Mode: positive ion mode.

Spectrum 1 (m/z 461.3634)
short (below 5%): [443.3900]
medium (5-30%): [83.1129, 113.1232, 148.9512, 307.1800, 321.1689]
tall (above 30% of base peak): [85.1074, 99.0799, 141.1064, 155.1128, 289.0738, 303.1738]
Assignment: The ion is C29H49O4+. This scan alone may not settle the call. Much of the strong signal is not assigned to this ion. Retention 990 s.

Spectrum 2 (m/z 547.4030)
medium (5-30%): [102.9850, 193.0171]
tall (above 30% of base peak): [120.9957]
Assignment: Ion formula probably C30H59O6S+. (p = 0.88). Retention 1000 s.
Annotated peaks: m/z 102.9850 C3H3O2S+ | m/z 120.9957 C3H5O3S+ | m/z 193.0171 C6H9O5S+

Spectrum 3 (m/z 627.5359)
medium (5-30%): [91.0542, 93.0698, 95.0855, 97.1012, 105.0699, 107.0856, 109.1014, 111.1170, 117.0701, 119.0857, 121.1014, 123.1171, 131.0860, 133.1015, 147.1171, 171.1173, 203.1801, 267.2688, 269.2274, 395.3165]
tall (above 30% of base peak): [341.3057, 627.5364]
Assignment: Ion formula probably C41H71O4+. Retention 1013 s.
Annotated peaks: m/z 91.0542 C7H7+ | m/z 93.0698 C7H9+ | m/z 95.0855 C7H11+ | m/z 97.1012 C7H13+ | m/z 105.0699 C8H9+ | m/z 107.0856 C8H11+ | m/z 109.1014 C8H13+ | m/z 111.1170 C8H15+ | m/z 117.0701 C9H9+ | m/z 119.0857 C9H11+ | m/z 121.1014 C9H13+ | m/z 123.1171 C9H15+ | m/z 131.0860 C10H11+ | m/z 133.1015 C10H13+ | m/z 147.1171 C11H15+ | m/z 171.1173 C13H15+ | m/z 203.1801 C15H23+ | m/z 267.2688 C18H35O+ | m/z 269.2274 C20H29+ | m/z 341.3057 C21H41O3+ | m/z 395.3165 C24H43O4+ | m/z 627.5364 precursor

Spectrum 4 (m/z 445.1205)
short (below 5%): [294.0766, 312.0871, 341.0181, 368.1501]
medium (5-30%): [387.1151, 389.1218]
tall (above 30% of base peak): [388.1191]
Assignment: Likely metal adduct ion. (p = 0.52). Retention 977 s.

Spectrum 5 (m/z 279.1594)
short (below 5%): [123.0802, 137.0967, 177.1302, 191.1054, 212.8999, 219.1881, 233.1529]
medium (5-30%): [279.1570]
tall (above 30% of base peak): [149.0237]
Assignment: [M+H]+ of C16H22O4; a weak lead is Dibutyl phthalate, CCCCOC(=O)c1ccccc1C(=O)OCCCC or something close to it. Class: Benzene and substituted derivatives. (p = 0.51). Retention 974 s.
Structure candidates for C16H22O4 [M+H]+, most likely first: 0.51 Dibutyl phthalate, CCCCOC(=O)c1ccccc1C(=O)OCCCC | 0.07 Diisobutyl phthalate, CC(C)COC(=O)c1ccccc1C(=O)OCC(C)C | 0.05 MEHP, CCCCC(CC)COC(=O)c1ccccc1C(=O)O | 0.37 something else
Annotated peaks: m/z 149.0237 C8H5O3+ loss of C8H18O | m/z 279.1570 precursor

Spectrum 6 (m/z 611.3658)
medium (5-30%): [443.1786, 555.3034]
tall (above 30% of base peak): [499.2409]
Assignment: Ion formula probably C40H52O3P+. Class: Benzene and substituted derivatives. (p = 0.66). Retention 981 s.
Structure candidates for C40H51O3P [M+H]+, most likely first: 0.10 CC(C)(C)c1ccc(OP(Oc2ccc(-c3ccccc3)cc2)Oc2ccc(C(C)(C)C)cc2C(C)(C)C)c(C(C)(C)C)c1 (in silico) | 0.90 something else
Annotated peaks: m/z 443.1786 C28H28O3P+ loss of C12H24 | m/z 499.2409 C32H36O3P+ loss of C8H16 | m/z 555.3034 C36H44O3P+ loss of C4H8

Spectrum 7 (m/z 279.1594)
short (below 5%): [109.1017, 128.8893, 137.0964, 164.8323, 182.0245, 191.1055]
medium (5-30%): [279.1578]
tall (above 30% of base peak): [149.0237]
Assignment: [M+H]+ of C16H22O4; a weak lead is Dibutyl phthalate, CCCCOC(=O)c1ccccc1C(=O)OCCCC or something close to it. Class: Benzene and substituted derivatives. (p = 0.51). Retention 994 s.
Structure candidates for C16H22O4 [M+H]+, most likely first: 0.51 Dibutyl phthalate, CCCCOC(=O)c1ccccc1C(=O)OCCCC | 0.07 Diisobutyl phthalate, CC(C)COC(=O)c1ccccc1C(=O)OCC(C)C | 0.05 MEHP, CCCCC(CC)COC(=O)c1ccccc1C(=O)O | 0.37 something else
Annotated peaks: m/z 149.0237 C8H5O3+ loss of C8H18O | m/z 279.1578 precursor

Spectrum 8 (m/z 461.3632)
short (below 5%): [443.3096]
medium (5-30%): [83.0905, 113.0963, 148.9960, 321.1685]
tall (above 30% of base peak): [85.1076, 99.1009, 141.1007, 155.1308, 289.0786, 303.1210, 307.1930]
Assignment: The ion is C29H49O4+. This scan alone may not settle the call. Much of the strong signal is not assigned to this ion. Retention 980 s.

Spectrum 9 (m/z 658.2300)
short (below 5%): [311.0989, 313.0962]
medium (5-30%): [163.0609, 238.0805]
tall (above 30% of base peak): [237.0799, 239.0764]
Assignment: Fragments with one fitting formula: 163.0609 C6H11O5+. Candidate ion formulas, none certain: C34H38ClN3NaO7+ (100% of fragment height). Retention 996 s.

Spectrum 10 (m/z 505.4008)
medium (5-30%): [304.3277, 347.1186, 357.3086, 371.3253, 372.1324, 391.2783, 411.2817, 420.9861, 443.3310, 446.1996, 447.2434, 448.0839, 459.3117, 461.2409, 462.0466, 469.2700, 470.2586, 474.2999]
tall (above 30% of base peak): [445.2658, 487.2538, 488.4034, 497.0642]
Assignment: Ion formula probably C30H53N2O4+. This scan alone may not settle the call. Much of the strong signal is not assigned to this ion. Retention 956 s.

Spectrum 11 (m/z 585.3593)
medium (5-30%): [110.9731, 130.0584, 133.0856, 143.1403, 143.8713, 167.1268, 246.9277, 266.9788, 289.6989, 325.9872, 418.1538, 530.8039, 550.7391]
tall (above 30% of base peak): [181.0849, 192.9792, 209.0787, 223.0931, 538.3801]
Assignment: Ion formula probably C30H58KO6S+. This ion alone may not settle the call. Retention 1001 s.

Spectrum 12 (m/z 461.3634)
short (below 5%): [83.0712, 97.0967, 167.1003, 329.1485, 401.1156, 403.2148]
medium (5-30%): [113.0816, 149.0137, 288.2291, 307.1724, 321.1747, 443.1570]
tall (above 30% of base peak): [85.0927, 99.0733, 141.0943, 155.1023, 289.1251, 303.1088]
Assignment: Ion formula probably C29H49O4+. This scan alone may not settle the call. Much of the strong signal is not assigned to this ion. Retention 1015 s.

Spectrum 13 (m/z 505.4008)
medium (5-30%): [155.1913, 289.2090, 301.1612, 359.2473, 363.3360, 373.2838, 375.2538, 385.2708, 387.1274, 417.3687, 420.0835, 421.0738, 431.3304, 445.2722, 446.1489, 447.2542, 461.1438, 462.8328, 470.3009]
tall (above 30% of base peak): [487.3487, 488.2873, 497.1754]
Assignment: Ion formula probably C30H53N2O4+. This scan alone may not settle the call. Retention 1014 s.

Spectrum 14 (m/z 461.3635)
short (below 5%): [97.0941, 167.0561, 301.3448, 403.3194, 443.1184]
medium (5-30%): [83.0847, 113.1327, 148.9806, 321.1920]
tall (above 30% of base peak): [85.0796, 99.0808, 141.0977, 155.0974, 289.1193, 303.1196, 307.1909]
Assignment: The ion is C29H49O4+. This scan alone may not settle the call. Much of the strong signal is not assigned to this ion. Retention 969 s.

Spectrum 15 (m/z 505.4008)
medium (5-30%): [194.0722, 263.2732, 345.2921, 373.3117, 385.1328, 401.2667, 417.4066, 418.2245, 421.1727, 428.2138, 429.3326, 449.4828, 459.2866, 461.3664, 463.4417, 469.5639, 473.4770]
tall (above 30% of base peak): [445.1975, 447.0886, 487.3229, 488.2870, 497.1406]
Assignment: Ion formula probably C30H53N2O4+. This scan alone may not settle the call. Much of the strong signal is not assigned to this ion. Retention 992 s.

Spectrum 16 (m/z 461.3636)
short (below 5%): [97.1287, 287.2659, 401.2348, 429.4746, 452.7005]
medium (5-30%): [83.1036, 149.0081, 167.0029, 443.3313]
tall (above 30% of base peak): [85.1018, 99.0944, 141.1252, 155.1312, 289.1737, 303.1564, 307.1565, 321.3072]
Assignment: The ion is C29H49O4+. This scan alone may not settle the call. Much of the strong signal is not assigned to this ion. Retention 957 s.

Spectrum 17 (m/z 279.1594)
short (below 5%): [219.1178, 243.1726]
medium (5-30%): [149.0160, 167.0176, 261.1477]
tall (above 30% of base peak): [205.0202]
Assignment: Ion formula probably C16H23O4+. Much of the strong signal is not assigned to this ion. Retention 995 s.

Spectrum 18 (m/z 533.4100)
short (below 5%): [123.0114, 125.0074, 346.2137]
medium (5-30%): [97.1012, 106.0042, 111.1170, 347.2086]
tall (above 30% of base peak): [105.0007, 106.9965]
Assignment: Fragments with one fitting formula: 111.1170 C8H15+, 97.1012 C7H13+. Retention 983 s.

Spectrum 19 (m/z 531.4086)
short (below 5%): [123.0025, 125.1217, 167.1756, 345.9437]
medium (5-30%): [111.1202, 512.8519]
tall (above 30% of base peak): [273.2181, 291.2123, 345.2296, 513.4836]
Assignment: Ion formula probably C30H59O5S+. This scan alone may not settle the call. Much of the strong signal is not assigned to this ion. Retention 988 s.

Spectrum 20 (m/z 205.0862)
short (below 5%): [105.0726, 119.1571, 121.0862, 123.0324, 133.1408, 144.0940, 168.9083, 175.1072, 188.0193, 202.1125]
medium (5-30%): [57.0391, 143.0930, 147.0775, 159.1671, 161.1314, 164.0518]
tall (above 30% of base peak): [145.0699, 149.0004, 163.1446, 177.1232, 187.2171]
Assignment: The ion is C12H13O3+. This scan alone may not settle the call. Much of the strong signal is not assigned to this ion. Retention 968 s.

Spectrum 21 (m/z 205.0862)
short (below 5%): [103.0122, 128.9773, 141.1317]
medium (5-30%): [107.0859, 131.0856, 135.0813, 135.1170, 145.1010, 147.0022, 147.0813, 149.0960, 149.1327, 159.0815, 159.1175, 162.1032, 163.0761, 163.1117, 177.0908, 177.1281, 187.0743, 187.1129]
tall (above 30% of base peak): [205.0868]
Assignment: Ion formula probably C12H13O3+. This scan alone may not settle the call. Retention 966 s.

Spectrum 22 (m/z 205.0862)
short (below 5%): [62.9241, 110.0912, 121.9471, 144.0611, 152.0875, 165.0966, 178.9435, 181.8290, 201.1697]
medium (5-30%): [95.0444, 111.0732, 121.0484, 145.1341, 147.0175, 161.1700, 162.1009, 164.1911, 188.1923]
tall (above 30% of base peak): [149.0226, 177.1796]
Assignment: The ion is C12H13O3+. This scan alone may not settle the call. Retention 955 s.

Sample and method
Instrument: LTQ Velos ETD
Study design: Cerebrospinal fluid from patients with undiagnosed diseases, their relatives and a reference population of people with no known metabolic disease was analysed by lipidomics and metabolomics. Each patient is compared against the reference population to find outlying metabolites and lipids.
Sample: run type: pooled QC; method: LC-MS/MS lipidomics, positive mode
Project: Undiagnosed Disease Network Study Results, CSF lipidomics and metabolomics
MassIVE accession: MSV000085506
